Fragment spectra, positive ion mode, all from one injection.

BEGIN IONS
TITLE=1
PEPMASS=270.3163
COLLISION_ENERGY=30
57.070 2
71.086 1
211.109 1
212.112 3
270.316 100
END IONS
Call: Ion formula C18H40N+; adduct and structure open. RT 117 s.

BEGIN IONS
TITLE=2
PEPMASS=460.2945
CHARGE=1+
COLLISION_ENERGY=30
57.070 19 C4H9+
71.086 14 C5H11+
85.101 13 C6H13+
89.060 71 C4H9O2+
99.117 3
107.070 3
119.086 36 C9H11+
133.086 30 C6H13O3+
135.081 9 C9H11O+
151.096 3
177.113 10 C8H17O4+
195.123 30 C8H19O5+
257.250 3
363.311 100 C20H43O5+ (H3NO3S lost)
415.213 3
END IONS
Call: [M+NH4]+ of C20H42O8S; probably CCCCCCCCCCCCOCCOCCOCCOCCOS(=O)(=O)O or a near isomer. Class: Organic sulfuric acids and derivatives. RT 76 s.
Structure candidates for C20H42O8S [M+NH4]+, most likely first: CCCCCCCCCCCCOCCOCCOCCOCCOS(=O)(=O)O: 0.73 | other: 0.27

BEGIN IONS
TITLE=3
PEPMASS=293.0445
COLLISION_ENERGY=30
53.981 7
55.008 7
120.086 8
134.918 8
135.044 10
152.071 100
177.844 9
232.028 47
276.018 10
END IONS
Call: Tentative formulas, best first: C9H13N2O7S+, score 0.86; C12H10ClN4O3+, score 0.09. If C9H13N2O7S+: fragments: 276.018 C9H10NO7S+, 232.028 C8H10NO5S+, 152.071 C8H10NO2+, 135.044 C8H7O2+. The spectrum may be mixed. RT 83 s.

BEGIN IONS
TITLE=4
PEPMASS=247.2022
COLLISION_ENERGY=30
96.081 7 C6H10N+
98.896 7
156.079 6
184.134 100 C10H18NO2+ (C2H9NO lost)
202.146 8
206.840 6
END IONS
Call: Tentatively GABA-C8:0, CCCCCCCC(=O)NCCCC(=O)O or a related isomer (C12H23NO3, [M+NH4]+). RT 92 s.
Structure candidates for C12H23NO3 [M+NH4]+, most likely first: GABA-C8:0, CCCCCCCC(=O)NCCCC(=O)O: 0.17 | other: 0.83

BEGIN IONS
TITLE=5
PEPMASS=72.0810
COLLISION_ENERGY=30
52.540 5
55.055 21 C4H7+ (NH3 lost)
67.764 4
72.081 100 C4H10N+ (precursor)
END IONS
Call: Ion formula C4H10N+; adduct and structure open. A better scan would help confirm this. RT 181 s.

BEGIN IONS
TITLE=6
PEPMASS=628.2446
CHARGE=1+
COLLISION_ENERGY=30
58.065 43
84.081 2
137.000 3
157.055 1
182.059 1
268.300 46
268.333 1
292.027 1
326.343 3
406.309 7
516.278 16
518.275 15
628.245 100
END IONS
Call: Low-mass fragments fit 84.081 C5H10N+, 58.065 C3H8N+. RT 103 s.

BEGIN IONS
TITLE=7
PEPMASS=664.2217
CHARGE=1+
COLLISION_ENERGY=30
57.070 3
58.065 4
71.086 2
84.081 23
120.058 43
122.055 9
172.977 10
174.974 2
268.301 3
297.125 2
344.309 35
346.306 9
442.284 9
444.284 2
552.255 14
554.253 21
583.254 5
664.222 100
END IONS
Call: Low-mass fragments fit 84.081 C5H10N+, 58.065 C3H8N+, 57.070 C4H9+. Possible markers: 84.081 (lysine or pipecolate immonium). RT 103 s.

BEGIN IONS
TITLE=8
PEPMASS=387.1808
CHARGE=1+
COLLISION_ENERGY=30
105.070 100 C8H9+
121.065 4
END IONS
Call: [M+H]+ of C22H26O6; best candidate, uncertain: Cc1ccc(C2OC3COC(c4ccc(C)cc4)OC3C(C(O)CO)O2)cc1. RT 70 s.
Structure candidates for C22H26O6 [M+H]+, most likely first: Cc1ccc(C2OC3COC(c4ccc(C)cc4)OC3C(C(O)CO)O2)cc1: 0.66 | Cc1ccccc1C1OC2COC(c3ccccc3C)OC2C(C(O)CO)O1: 0.03 | other: 0.31

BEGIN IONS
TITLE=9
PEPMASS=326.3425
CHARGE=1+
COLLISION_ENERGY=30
57.070 3 C4H9+
71.086 2 C5H11+
85.101 1
102.092 28 C5H12NO+
326.342 100 C21H44NO+ (precursor)
END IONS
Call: Tentatively 4-hexadecyl-4-methylmorpholin-4-ium, CCCCCCCCCCCCCCCC[N+]1(C)CCOCC1 or a related isomer (C21H44NO, [M]+). RT 108 s.
Structure candidates for C21H44NO [M]+, most likely first: 4-hexadecyl-4-methylmorpholin-4-ium, CCCCCCCCCCCCCCCC[N+]1(C)CCOCC1: 0.65 | other: 0.35

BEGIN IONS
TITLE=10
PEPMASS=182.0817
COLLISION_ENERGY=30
70.065 2
108.045 100 C6H6NO+ (C3H6O2 lost)
140.071 20 C7H10NO2+ (C2H2O lost)
150.056 4 C8H8NO2+ (CH4O lost)
182.082 85 C9H12NO3+ (precursor)
END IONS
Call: [M+H]+ of C9H11NO3; best candidate, uncertain: N-(4-hydroxy-3-methoxyphenyl)acetamide, COc1cc(NC(C)=O)ccc1O. RT 103 s.
Structure candidates for C9H11NO3 [M+H]+, most likely first: N-(4-hydroxy-3-methoxyphenyl)acetamide, COc1cc(NC(C)=O)ccc1O: 0.53 | N-(3-hydroxy-4-methoxyphenyl)acetamide, COc1ccc(NC(C)=O)cc1O: 0.09 | other: 0.38

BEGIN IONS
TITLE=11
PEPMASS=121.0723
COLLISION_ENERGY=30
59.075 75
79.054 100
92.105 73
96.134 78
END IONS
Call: Ion formula C2H9N4O2+; adduct and structure open. A better scan would help confirm this. RT 181 s.

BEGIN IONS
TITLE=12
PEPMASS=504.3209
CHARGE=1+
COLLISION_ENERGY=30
71.086 16 C5H11+
85.101 13 C6H13+
89.060 65 C4H9O2+
133.086 14 C6H13O3+
211.219 10
215.922 10
239.149 21 C10H23O6+
304.182 14
407.337 100 C22H47O6+ (H3NO3S lost)
END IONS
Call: [M+NH4]+ of C22H46O9S; probably C12-alkyl-5-ethoxy-sulfate, CCCCCCCCCCCCOCCOCCOCCOCCOCCOS(=O)(=O)O or a near isomer. Class: Organic sulfuric acids and derivatives. RT 79 s.
Structure candidates for C22H46O9S [M+NH4]+, most likely first: C12-alkyl-5-ethoxy-sulfate, CCCCCCCCCCCCOCCOCCOCCOCCOCCOS(=O)(=O)O: 0.71 | other: 0.29

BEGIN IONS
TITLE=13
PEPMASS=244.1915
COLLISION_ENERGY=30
56.050 2
57.070 3
61.054 3
81.070 6 C6H9+
83.085 8 C6H11+
87.068 2
95.085 2
100.076 100 C5H10NO+
107.086 2
163.149 9 C12H19+ (CH7NO3 lost)
164.043 2
180.174 3
181.158 7 C12H21O+ (CH5NO2 lost)
226.181 21 C13H24NO2+ (H2O lost)
226.217 11
END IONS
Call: Ion C13H26NO3+, likely [M+H]+ of C13H25NO3; structure open. The spectrum may be mixed. RT 124 s.
Structure candidates for C13H25NO3 [M+H]+, most likely first: 13-amino-13-oxotridecanoic acid, NC(=O)CCCCCCCCCCCC(=O)O (in silico): 0.09 | N-Undecanoylglycine, CCCCCCCCCCC(=O)NCC(=O)O: 0.05 | other: 0.86

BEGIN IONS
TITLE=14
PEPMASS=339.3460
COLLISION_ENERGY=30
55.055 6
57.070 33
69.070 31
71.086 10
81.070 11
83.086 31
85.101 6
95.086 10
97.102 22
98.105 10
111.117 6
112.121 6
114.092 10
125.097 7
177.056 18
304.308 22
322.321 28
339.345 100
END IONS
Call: Neutral losses: H2O + NH3 to 304.308. Low-mass fragments fit 114.092 C6H12NO+, 111.117 C8H15+, 97.102 C7H13+, 95.086 C7H11+, 85.101 C6H13+, 83.086 C6H11+, 81.070 C6H9+, 71.086 C5H11+, 69.070 C5H9+, 57.070 C4H9+, 55.055 C4H7+. RT 173 s.

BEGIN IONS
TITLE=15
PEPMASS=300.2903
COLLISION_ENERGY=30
56.050 2
57.070 1
71.086 1
89.060 1
100.076 54 C5H10NO+
104.071 3 C4H10NO2+
282.280 7 C18H36NO+ (H2O lost)
300.290 100 C18H38NO2+ (precursor)
END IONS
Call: Probably SPB 18:1;O2, C18H37NO2, as [M+H]+. RT 108 s.

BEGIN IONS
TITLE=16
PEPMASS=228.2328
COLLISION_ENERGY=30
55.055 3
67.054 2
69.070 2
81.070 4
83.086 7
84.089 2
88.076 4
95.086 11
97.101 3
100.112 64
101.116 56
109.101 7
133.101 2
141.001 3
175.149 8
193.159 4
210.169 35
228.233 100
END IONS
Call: Ion formula probably C14H30NO+. The spectrum may be mixed. RT 123 s.

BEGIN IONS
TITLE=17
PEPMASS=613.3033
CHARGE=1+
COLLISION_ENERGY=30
271.144 3
285.160 3
300.147 3
301.151 3
313.155 100 C18H21N2O3+
314.158 7
613.301 5 C35H41N4O6+ (precursor)
END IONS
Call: Tentatively C=CC1=C(C)C(=Cc2[nH]c(Cc3[nH]c(C=C4NC(=O)C(C=C)=C4C)c(C)c3CCC(=O)OC)c(CCC(=O)OC)c2C)NC1=O or a related isomer (C35H40N4O6, [M+H]+). Class: Tetrapyrroles and derivatives. RT 111 s.
Structure candidates for C35H40N4O6 [M+H]+, most likely first: C=CC1=C(C)C(=Cc2[nH]c(Cc3[nH]c(C=C4NC(=O)C(C)=C4C=C)c(C)c3CCC(=O)OC)c(CCC(=O)OC)c2C)NC1=O: 0.30 | C=CC1=C(C)C(=O)NC1=Cc1[nH]c(Cc2[nH]c(C=C3NC(=O)C(C)=C3C=C)c(C)c2CCC(=O)OC)c(CCC(=O)OC)c1C: 0.17 | C=CC1=C(C)C(=Cc2[nH]c(Cc3[nH]c(C=C4NC(=O)C(C=C)=C4C)c(C)c3C(C)CC(=O)O)c(C(C)CC(=O)O)c2C)NC1=O: 0.08 | C=CC1=C(C)C(=Cc2[nH]c(Cc3[nH]c(C=C4NC(=O)C(C=C)=C4C)c(C)c3CCC(=O)OC)c(CCC(=O)OC)c2C)NC1=O: 0.07 | C=CC1=C(C)C(=O)NC1=Cc1[nH]c(Cc2[nH]c(C=C3NC(=O)C(C)=C3C=C)c(C)c2CC(C)C(=O)O)c(CC(C)C(=O)O)c1C: 0.04 | other: 0.34

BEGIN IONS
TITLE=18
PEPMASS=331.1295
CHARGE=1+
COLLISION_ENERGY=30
111.044 6 C6H7O2+
187.086 8
188.071 27 C11H10NO2+
200.002 17
217.098 10 C12H13N2O2+
229.097 50 C13H13N2O2+
230.105 16 C13H14N2O2+•
231.114 9 C13H15N2O2+
243.113 23 C14H15N2O2+ (C3H4O3 lost)
253.098 6 C15H13N2O2+ (C2H6O3 lost)
258.137 6
268.120 7
271.109 92 C15H15N2O3+ (C2H4O2 lost)
272.116 6
289.119 64 C15H17N2O4+ (C2H2O lost)
299.104 77 C16H15N2O4+ (CH4O lost)
314.127 82 C17H18N2O4+•
331.129 100 C17H19N2O5+ (precursor)
END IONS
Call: Ion formula probably C17H19N2O5+. RT 67 s.

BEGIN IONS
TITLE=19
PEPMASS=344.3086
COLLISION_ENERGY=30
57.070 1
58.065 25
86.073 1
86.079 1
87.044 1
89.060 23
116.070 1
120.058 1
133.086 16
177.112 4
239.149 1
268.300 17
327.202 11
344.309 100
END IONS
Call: Low-mass fragments fit 133.086 C6H13O3+, 89.060 C4H9O2+, 58.065 C3H8N+. Possible markers: 133.086 (polyethylene glycol unit), 89.060 (polyethylene glycol unit). RT 106 s.

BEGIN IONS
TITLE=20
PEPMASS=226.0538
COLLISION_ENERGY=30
67.054 6 C5H7+
81.070 20 C6H9+
83.086 6
93.070 8 C7H9+
95.086 19 C7H11+
107.086 12 C8H11+
140.017 45 C6H6NOS+ (C4H6O2 lost)
149.006 6 C8H5OS+ (C2H7NO2 lost)
163.148 10
166.033 100 C8H8NOS+ (C2H4O2 lost)
167.017 9 C8H7O2S+ (C2H5NO lost)
173.133 23
180.176 9
182.027 7 C8H8NO2S+ (C2H4O lost)
191.144 7
208.043 64 C10H10NO2S+ (H2O lost)
209.155 7
226.054 63 C10H12NO3S+ (precursor)
END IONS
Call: Ion formula probably C10H12NO3S+. The spectrum may be mixed. RT 81 s.

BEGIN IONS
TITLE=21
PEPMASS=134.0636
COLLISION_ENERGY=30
56.050 6 C3H6N+ (C2H6OS lost)
59.991 5 CH2NS+ (C4H10O lost)
77.994 3
88.022 23 C3H6NS+ (C2H6O lost)
106.032 12 C3H8NOS+ (C2H4 lost)
134.063 100 C5H12NOS+ (precursor)
END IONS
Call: Ion C5H12NOS+, likely [M+H]+ of C5H11NOS; structure open. RT 85 s.

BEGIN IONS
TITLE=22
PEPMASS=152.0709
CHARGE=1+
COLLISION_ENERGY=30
110.060 62 C6H8NO+ (C2H2O lost)
134.060 2
152.071 100 C8H10NO2+ (precursor)
END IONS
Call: Ion C8H10NO2+, likely [M+H]+ of C8H9NO2; structure open. RT 83 s.
Structure candidates for C8H9NO2 [M+H]+, most likely first: Acetaminophen, CC(=O)Nc1ccc(O)cc1: 0.41 | 3-Acetamidophenol, CC(=O)Nc1cccc(O)c1: 0.04 | 2-Acetamidophenol, CC(=O)Nc1ccccc1O: 0.04 | other: 0.51

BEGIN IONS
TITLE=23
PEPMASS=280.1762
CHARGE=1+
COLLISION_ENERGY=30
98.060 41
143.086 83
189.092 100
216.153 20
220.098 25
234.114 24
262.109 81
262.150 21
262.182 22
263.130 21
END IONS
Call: Ion formula probably C12H26NO6+. This ion alone may not settle the call. Some main peaks are unassigned, so the spectrum may be mixed. RT 91 s.

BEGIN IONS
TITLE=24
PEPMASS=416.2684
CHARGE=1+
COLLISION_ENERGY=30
57.070 27 C4H9+
71.086 22 C5H11+
85.101 17 C6H13+
89.060 96 C4H9O2+
107.070 5 C4H11O3+
119.086 27 C9H11+
120.089 16
133.086 29 C6H13O3+
151.097 80 C6H15O4+
319.285 100 C18H39O4+ (H3NO3S lost)
END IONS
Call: Tentatively 2-[2-(2-dodecoxyethoxy)ethoxy]ethyl hydrogen sulfate, CCCCCCCCCCCCOCCOCCOCCOS(=O)(=O)O or a related isomer (C18H38O7S, [M+NH4]+). Class: Organic sulfuric acids and derivatives. RT 74 s.
Structure candidates for C18H38O7S [M+NH4]+, most likely first: 2-[2-(2-dodecoxyethoxy)ethoxy]ethyl hydrogen sulfate, CCCCCCCCCCCCOCCOCCOCCOS(=O)(=O)O: 0.68 | other: 0.32

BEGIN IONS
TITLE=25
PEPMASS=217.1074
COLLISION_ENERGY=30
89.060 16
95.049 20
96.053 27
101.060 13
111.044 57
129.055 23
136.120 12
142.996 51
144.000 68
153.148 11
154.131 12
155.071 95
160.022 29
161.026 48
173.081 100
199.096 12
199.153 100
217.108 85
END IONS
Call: Ion formula probably C10H17O5+. The spectrum may be mixed. RT 91 s.

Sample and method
MS platform: Thermo Q Exactive Plus Orbitrap
Method: HILIC, positive mode
Run type: pooled QC
Sample: material: Jejunum
Data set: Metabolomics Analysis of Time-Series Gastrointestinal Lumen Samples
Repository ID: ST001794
